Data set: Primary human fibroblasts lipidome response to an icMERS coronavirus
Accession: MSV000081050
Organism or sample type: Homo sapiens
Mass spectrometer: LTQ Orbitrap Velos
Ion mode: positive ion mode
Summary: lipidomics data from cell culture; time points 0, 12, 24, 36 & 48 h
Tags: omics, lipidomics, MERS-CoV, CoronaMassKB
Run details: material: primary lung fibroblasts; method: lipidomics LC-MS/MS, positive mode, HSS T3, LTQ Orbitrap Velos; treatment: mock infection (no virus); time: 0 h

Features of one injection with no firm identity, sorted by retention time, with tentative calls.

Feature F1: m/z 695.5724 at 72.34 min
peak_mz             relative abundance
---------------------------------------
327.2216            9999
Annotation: The ion is C47H76NaO2+. This scan alone may not settle the call. Some main peaks are unassigned, so the spectrum may be mixed.

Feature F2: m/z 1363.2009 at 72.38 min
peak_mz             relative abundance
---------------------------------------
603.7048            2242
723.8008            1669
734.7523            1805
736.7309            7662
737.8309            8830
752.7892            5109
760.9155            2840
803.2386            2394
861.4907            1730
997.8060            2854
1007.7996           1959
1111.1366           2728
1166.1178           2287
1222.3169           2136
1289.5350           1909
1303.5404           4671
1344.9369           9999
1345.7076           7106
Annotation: The ion is C94H156NO4+. This ion alone may not settle the call. Some main peaks are unassigned, so the spectrum may be mixed.

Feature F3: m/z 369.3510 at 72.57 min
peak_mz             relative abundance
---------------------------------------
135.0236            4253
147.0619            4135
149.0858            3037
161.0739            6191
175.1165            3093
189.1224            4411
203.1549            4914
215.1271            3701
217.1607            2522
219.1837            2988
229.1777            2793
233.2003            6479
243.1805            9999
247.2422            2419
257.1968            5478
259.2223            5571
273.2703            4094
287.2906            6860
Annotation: The ion is C27H45+. This scan alone may not settle the call. Some main peaks are unassigned, so the spectrum may be mixed.

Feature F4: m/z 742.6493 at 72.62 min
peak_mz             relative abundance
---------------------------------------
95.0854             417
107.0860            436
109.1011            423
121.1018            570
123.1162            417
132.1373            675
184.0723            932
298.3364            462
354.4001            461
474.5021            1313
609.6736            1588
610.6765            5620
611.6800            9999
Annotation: Best ion formula, uncertain: C51H84NO2+. This scan alone may not settle the call.

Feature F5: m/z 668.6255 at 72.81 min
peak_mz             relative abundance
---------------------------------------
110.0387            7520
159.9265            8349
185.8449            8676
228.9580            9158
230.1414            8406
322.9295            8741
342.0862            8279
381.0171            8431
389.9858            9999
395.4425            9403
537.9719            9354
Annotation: Best ion formula, uncertain: C45H80NO2+. The selected precursor is its M+2 isotope peak.

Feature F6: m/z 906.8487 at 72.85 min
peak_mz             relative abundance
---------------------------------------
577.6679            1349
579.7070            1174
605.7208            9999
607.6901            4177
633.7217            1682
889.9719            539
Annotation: Best ion formula, uncertain: C57H112NO6+.

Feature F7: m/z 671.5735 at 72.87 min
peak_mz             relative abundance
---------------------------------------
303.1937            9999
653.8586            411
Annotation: The ion is C45H76NaO2+. This scan alone may not settle the call. Some main peaks are unassigned, so the spectrum may be mixed.

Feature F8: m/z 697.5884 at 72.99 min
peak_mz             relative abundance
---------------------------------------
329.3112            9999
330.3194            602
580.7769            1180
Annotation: The ion is C47H78NaO2+. This scan alone may not settle the call. Some main peaks are unassigned, so the spectrum may be mixed.

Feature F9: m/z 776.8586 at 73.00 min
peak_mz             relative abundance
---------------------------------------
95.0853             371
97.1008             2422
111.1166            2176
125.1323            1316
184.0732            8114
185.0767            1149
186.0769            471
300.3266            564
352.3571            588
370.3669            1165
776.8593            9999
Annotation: Small ions: 125.1323 C9H17+, 111.1166 C8H15+, 97.1008 C7H13+.

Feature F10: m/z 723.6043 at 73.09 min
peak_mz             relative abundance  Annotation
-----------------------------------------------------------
355.2604            9999                C22H36NaO2+
369.3510            853                 C27H45+
723.6053            9496                precursor
Annotation: A weak lead: CE 22:4, C49H80O2, [M+Na]+.

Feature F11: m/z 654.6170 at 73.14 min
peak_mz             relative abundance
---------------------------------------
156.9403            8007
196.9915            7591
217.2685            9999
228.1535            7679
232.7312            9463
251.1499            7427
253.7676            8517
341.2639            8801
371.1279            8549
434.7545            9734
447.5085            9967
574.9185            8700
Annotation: Best ion formula, uncertain: C44H80NO2+. This scan alone may not settle the call.

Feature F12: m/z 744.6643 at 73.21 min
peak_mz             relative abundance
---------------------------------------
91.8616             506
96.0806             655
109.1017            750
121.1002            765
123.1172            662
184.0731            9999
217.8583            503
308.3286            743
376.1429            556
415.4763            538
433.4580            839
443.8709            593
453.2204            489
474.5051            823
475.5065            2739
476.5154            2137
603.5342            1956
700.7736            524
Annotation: Small ions: 123.1172 C9H15+, 109.1017 C8H13+, 96.0806 C6H10N+.

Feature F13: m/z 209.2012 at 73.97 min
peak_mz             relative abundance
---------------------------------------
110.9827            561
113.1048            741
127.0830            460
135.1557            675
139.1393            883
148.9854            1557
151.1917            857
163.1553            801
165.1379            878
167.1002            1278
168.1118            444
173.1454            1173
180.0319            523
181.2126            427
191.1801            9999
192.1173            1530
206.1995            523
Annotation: The ion is C13H25N2+. This scan alone may not settle the call. Some main peaks are unassigned, so the spectrum may be mixed.

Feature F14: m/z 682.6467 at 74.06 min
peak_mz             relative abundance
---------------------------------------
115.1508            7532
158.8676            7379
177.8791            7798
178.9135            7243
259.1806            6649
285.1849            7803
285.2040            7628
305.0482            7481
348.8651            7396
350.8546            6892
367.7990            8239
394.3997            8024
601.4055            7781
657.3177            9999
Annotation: Best ion formula, uncertain: C46H84NO2+. This scan alone may not settle the call.

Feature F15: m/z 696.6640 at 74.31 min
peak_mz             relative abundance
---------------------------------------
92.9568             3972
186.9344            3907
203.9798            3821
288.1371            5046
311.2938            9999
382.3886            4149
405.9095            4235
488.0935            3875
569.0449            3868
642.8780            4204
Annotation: Best ion formula, uncertain: C47H86NO2+.

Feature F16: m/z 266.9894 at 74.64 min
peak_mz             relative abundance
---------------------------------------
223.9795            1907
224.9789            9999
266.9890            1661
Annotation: Reads as inorganic or metal-containing ion.

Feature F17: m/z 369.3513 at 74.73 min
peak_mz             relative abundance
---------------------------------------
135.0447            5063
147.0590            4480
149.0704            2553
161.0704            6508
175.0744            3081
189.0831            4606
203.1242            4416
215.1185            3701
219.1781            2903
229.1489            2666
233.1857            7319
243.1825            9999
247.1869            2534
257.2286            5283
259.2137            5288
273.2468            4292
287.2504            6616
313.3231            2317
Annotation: The ion is C27H45+. This scan alone may not settle the call. Some main peaks are unassigned, so the spectrum may be mixed.

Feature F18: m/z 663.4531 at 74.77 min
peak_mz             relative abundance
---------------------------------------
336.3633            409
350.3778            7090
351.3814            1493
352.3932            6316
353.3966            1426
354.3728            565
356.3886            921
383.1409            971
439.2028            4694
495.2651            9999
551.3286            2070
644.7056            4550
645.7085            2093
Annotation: The ion is C42H64O4P+. This scan alone may not settle the call.

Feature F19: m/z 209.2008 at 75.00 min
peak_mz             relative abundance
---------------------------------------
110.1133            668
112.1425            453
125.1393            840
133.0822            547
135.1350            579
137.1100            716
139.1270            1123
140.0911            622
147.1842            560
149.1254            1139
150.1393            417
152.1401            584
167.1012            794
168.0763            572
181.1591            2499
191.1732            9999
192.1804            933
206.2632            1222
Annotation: The ion is C13H25N2+. This scan alone may not settle the call. Some main peaks are unassigned, so the spectrum may be mixed.

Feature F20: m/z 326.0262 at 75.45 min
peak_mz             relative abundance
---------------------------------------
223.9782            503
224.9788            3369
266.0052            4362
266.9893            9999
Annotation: Precursor loses C2H4O2 to 266.0052. Tentative formulas, best first: C12H12N3O4S2+ (score 0.88, explains 96%). If right, neutral C12H11N3O4S2, [M+H]+. Assuming C12H12N3O4S2+: peaks explained: 266.9893 C10H7N2O3S2+, 266.0052 C10H8N3O2S2+, 224.9788 C8H5N2O2S2+, 223.9782 C4H6N3O4S2+.

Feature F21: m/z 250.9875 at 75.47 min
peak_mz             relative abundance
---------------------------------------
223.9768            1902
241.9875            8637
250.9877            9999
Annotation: Reads as inorganic or metal-containing ion.

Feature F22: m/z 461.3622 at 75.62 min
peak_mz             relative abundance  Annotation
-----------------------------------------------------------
93.9424             509
94.0054             538
107.1479            586
115.0344            539
149.0233            9999                C8H5O3+
199.1361            579
201.9734            504
222.9767            991
300.2427            583
352.1073            540
419.3104            644
Annotation: Best ion formula, uncertain: C29H49O4+. Likely class: Benzene and substituted derivatives.
Possible structures for C29H48O4 [M+H]+ (probability): 1-O-decyl 2-O-undecyl benzene-1,2-dicarboxylate, CCCCCCCCCCCOC(=O)c1ccccc1C(=O)OCCCCCCCCCC 0.20 | 1-O-decyl 2-O-(9-methyldecyl) benzene-1,2-dicarboxylate, CCCCCCCCCCOC(=O)c1ccccc1C(=O)OCCCCCCCCC(C)C 0.06 | 2-O-(8-methylnonyl) 1-O-undecyl benzene-1,2-dicarboxylate, CCCCCCCCCCCOC(=O)c1ccccc1C(=O)OCCCCCCCC(C)C 0.04 | CCCCCCCCCCCCCCOC(=O)c1ccccc1C(=O)OC(C)CCC(C)C 0.04 | 1-O-hexadecyl 2-O-(3-methylbutyl) benzene-1,2-dicarboxylate, CCCCCCCCCCCCCCCCOC(=O)c1ccccc1C(=O)OCCC(C)C 0.04 | other 0.62

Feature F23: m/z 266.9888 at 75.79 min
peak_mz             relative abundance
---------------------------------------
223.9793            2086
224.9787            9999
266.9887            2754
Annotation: Reads as inorganic or metal-containing ion.

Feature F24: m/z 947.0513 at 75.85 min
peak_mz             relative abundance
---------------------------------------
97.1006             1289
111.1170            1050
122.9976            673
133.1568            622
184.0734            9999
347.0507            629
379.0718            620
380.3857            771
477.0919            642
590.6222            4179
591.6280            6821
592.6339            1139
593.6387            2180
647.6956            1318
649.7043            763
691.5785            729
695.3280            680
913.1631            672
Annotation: Small ions: 111.1170 C8H15+, 97.1006 C7H13+.

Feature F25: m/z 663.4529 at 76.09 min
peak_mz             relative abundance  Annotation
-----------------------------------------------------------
439.2027            713                 C26H32O4P+
495.2653            8149                C30H40O4P+
551.3283            9999                C34H48O4P+
607.3909            4094                C38H56O4P+ (C4H8 lost)
663.4543            704                 precursor
Annotation: [M+H]+ of C42H63O4P, probably Tris(2,4-di-tert-butylphenyl)phosphate, CC(C)(C)c1ccc(OP(=O)(Oc2ccc(C(C)(C)C)cc2C(C)(C)C)Oc2ccc(C(C)(C)C)cc2C(C)(C)C)c(C(C)(C)C)c1. Likely class: Organic phosphoric acids and derivatives.
Possible structures for C42H63O4P [M+H]+ (probability): Tris(2,4-di-tert-butylphenyl)phosphate, CC(C)(C)c1ccc(OP(=O)(Oc2ccc(C(C)(C)C)cc2C(C)(C)C)Oc2ccc(C(C)(C)C)cc2C(C)(C)C)c(C(C)(C)C)c1 0.80 | tris(3,5-ditert-butylphenyl) phosphate, CC(C)(C)c1cc(OP(=O)(Oc2cc(C(C)(C)C)cc(C(C)(C)C)c2)Oc2cc(C(C)(C)C)cc(C(C)(C)C)c2)cc(C(C)(C)C)c1 0.04 | other 0.16
